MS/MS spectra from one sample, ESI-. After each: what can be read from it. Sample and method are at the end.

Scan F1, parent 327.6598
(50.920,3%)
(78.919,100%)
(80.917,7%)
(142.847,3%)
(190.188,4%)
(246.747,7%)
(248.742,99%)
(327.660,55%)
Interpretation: Likely inorganic or metal-containing ion. Confidence 0.80. Observed at 4.4 min. Energy setting: 57.

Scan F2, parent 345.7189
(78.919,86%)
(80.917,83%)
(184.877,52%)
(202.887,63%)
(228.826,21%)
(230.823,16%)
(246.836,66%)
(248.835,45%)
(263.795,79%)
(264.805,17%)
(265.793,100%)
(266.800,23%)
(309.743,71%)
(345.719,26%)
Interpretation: Likely inorganic or metal-containing ion. Confidence 0.80. Observed at 4.4 min. Energy setting: 57.

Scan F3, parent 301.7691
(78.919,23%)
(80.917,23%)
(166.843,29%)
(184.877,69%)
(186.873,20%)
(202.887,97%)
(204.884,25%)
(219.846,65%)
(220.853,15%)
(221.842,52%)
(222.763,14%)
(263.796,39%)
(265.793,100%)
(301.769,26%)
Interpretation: Likely inorganic or metal-containing ion. Confidence 0.80. Observed at 4.2 min. Energy setting: 57.

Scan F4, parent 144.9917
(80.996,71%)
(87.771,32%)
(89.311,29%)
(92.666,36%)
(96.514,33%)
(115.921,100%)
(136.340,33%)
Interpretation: Tentative composition C3HF4O2-. Much of the strong signal is not assigned to this ion. The spectrum may be mixed. Observed at 4.4 min. Energy setting: 57.

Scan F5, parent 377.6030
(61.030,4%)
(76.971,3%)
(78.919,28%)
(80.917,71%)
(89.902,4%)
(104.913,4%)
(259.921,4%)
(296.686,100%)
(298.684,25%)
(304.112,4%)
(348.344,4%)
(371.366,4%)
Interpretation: Likely inorganic or metal-containing ion. Confidence 0.80. Observed at 4.4 min. Energy setting: 57.

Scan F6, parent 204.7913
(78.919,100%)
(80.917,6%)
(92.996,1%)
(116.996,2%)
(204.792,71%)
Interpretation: Likely inorganic or metal-containing ion. Confidence 0.80. Observed at 4.3 min. Energy setting: 57.

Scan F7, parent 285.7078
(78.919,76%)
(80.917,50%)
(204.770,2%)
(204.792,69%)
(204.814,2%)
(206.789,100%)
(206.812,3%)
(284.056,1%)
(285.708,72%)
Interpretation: Likely inorganic or metal-containing ion. Confidence 0.80. Observed at 4.4 min. Energy setting: 57.

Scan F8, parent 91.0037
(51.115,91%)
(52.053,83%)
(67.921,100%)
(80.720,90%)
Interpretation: Tentative composition C2H3O4-. A better scan would help confirm this. Much of the strong signal is not assigned to this ion. Observed at 4.3 min. Energy setting: 57.

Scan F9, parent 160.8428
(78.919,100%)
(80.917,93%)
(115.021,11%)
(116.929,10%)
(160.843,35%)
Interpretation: Likely inorganic or metal-containing ion. Confidence 0.80. Observed at 4.4 min. Energy setting: 57.

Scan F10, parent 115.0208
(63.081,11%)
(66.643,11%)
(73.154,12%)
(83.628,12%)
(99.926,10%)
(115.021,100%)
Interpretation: Likely inorganic or metal-containing ion. A better scan would help confirm this. Confidence 0.78. Observed at 4.2 min. Energy setting: 57.

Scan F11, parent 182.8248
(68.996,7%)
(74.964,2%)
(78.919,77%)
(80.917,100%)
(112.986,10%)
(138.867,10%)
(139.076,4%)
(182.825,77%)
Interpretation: Likely inorganic or metal-containing ion. Confidence 0.80. Observed at 4.4 min. Energy setting: 57.

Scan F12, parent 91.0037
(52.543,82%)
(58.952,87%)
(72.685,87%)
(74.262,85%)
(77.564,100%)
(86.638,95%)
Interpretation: Tentative composition C2H3O4-. A better scan would help confirm this. Much of the strong signal is not assigned to this ion. Observed at 4.2 min. Energy setting: 57.

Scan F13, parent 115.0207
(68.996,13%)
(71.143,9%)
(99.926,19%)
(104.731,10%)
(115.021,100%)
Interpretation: Likely inorganic or metal-containing ion. A better scan would help confirm this. Confidence 0.78. Observed at 4.2 min. Energy setting: 57.

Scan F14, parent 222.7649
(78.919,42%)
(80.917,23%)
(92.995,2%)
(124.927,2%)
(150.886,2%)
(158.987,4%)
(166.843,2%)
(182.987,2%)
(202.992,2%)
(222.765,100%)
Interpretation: Likely inorganic or metal-containing ion. Confidence 0.80. Observed at 4.4 min. Energy setting: 57.

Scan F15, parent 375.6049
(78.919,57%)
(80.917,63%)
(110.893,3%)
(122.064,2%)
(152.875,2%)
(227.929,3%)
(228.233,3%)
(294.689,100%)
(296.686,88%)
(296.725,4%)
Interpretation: Likely inorganic or metal-containing ion. Confidence 0.80. Observed at 4.4 min. Energy setting: 57.

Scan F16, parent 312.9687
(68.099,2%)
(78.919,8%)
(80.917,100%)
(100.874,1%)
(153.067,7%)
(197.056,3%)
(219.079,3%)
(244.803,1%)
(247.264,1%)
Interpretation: Likely inorganic or metal-containing ion. Confidence 0.80. Observed at 4.2 min. Energy setting: 57.

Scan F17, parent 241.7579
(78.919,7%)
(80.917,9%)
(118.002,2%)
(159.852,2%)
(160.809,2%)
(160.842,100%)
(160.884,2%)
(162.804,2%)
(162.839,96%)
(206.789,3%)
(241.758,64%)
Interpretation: Likely inorganic or metal-containing ion. Confidence 0.80. Observed at 4.3 min. Energy setting: 57.

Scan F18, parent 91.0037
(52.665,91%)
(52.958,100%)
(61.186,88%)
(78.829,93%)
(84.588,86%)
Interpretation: Tentative composition C2H3O4-. A better scan would help confirm this. Much of the strong signal is not assigned to this ion. Observed at 4.3 min. Energy setting: 57.

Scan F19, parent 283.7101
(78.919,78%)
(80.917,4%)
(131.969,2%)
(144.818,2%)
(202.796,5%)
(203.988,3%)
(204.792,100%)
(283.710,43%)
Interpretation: Likely inorganic or metal-containing ion. Confidence 0.80. Observed at 4.4 min. Energy setting: 57.

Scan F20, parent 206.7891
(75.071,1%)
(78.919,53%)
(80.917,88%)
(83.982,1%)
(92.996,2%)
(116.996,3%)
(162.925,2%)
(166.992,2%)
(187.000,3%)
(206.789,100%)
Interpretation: Likely inorganic or metal-containing ion. Confidence 0.80. Observed at 4.3 min. Energy setting: 57.

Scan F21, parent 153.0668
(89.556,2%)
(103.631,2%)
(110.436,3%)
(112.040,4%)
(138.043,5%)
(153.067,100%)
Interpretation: C7H9N2O2-; most likely C7H10N2O2 as [M-H]-. No structure assigned. A better scan would help confirm this. Confidence 0.77. Observed at 4.2 min. Energy setting: 57.
Fragment ions: 153.067: precursor | 138.043: C6H6N2O2-• | 112.040: C5H6NO2- loss of C2H3N

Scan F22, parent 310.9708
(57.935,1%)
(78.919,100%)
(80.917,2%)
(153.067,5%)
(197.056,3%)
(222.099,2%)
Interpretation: Likely inorganic or metal-containing ion. Confidence 0.80. Observed at 4.2 min. Energy setting: 57.

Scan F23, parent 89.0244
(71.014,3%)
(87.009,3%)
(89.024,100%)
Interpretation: C3H5O3-; most likely C3H6O3 as [M-H]-. No structure assigned. Class: Organooxygen compounds. A better scan would help confirm this. Confidence 0.90. Observed at 4.3 min. Energy setting: 57.
Fragment ions: 89.024: precursor | 71.014: C3H3O2- loss of H2O
Candidates for C3H6O3 [M-H]-, with the chance of each: 29% Dihydroxyacetone, O=C(CO)CO | 8% Lactic acid, CC(O)C(=O)O | 6% 1,1-dihydroxypropan-2-one, CC(=O)C(O)O | 57% not listed

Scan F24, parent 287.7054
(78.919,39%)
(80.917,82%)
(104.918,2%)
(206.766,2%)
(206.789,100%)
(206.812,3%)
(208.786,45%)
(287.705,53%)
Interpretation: Likely inorganic or metal-containing ion. Confidence 0.80. Observed at 4.4 min. Energy setting: 57.

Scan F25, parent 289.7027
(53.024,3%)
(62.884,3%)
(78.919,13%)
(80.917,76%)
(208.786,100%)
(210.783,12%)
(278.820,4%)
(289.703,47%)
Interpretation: Likely inorganic or metal-containing ion. Confidence 0.80. Observed at 4.3 min. Energy setting: 57.

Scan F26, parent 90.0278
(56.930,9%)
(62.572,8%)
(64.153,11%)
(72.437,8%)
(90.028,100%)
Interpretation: Tentative composition C3H5O3-. What was isolated is the M+1 isotope of that ion. Observed at 4.2 min. Energy setting: 57.

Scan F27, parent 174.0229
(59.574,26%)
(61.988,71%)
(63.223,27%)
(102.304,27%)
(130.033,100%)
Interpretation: Tentative composition C6H8NO3S-. A better scan would help confirm this. Confidence 0.69. Observed at 4.3 min. Energy setting: 57.
Fragment ions: 130.033: C5H8NOS- loss of CO2

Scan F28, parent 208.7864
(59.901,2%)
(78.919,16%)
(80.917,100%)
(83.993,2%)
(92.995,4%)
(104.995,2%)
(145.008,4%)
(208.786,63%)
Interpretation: Likely inorganic or metal-containing ion. Confidence 0.80. Observed at 4.3 min. Energy setting: 57.

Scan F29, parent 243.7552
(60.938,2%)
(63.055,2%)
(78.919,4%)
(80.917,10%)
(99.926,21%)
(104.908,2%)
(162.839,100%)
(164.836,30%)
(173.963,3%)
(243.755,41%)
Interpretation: Likely inorganic or metal-containing ion. Confidence 0.80. Observed at 4.2 min. Energy setting: 57.

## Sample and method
Sample origin: Homo sapiens
MS platform: Thermo Q Exactive HF hybrid Orbitrap
Study design: Human A549 lung cells were infected with the obligate intracellular bacterium Rickettsia parkeri or mock-infected, and analysed by metabolomics and lipidomics after 4 days. The aim was to find host metabolic pathways depleted in infected cells that match pathways predicted to be lost in Rickettsiaceae.
Sample metadata: strain: A549; treatment: mock infection (DMEM only); time: 4 days; material: A549 cells; genotype: Human
Title: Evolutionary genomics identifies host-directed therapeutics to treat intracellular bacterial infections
